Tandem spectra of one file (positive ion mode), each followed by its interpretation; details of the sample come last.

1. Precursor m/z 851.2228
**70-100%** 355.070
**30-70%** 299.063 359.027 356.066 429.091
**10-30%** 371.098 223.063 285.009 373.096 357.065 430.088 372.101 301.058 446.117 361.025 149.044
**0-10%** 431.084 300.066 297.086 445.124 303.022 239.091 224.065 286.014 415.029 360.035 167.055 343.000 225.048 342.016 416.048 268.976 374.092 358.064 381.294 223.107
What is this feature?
Reads as siloxane background ion. RT 806 s.

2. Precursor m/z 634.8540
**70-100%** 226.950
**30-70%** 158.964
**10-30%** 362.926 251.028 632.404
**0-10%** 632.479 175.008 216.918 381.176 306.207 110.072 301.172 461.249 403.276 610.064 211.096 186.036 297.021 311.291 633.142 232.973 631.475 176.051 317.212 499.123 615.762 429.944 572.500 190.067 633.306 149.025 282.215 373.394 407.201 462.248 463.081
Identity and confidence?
Reads as inorganic or metal-containing ion. This scan alone may not settle the call. RT 1210 s.

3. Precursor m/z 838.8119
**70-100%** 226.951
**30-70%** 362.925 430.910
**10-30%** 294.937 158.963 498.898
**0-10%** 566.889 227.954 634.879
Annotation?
Reads as salt cluster ion (C9H11N2O25Na11K+). RT 852 s.

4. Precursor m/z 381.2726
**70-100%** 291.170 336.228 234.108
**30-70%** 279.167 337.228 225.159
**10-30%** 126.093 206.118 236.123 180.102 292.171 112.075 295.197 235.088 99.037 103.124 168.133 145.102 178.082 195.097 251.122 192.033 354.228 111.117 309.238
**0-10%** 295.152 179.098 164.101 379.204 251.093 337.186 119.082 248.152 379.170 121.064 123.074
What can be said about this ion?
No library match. Formula: undetermined. By mass alone: 126.093 C7H12NO+, 111.117 C8H15+, 103.124 C5H15N2+. RT 1199 s.

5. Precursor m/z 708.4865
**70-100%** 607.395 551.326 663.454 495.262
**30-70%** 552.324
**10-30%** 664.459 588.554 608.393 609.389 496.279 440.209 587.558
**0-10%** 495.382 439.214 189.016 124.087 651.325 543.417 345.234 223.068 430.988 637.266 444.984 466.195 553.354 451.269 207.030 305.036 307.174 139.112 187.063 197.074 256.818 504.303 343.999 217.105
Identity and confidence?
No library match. Ranked ion formulas (unconfirmed): C36H71NO10P+ (score 0.09, explains 86%). RT 799 s.

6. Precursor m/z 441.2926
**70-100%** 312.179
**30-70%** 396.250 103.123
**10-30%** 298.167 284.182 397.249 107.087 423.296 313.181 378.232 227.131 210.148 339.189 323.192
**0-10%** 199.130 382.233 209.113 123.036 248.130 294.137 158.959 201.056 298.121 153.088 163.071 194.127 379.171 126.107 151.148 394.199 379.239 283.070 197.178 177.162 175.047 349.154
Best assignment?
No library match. Formula: undetermined. By mass alone: 107.087 C8H11+, 103.123 C5H15N2+. RT 1222 s.

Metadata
Organism listed for the study: Colostethus panamansis
Instrument: maXis
Setting: ventral skin
Extract: ethyl acetate
Medium: R2A broth
Data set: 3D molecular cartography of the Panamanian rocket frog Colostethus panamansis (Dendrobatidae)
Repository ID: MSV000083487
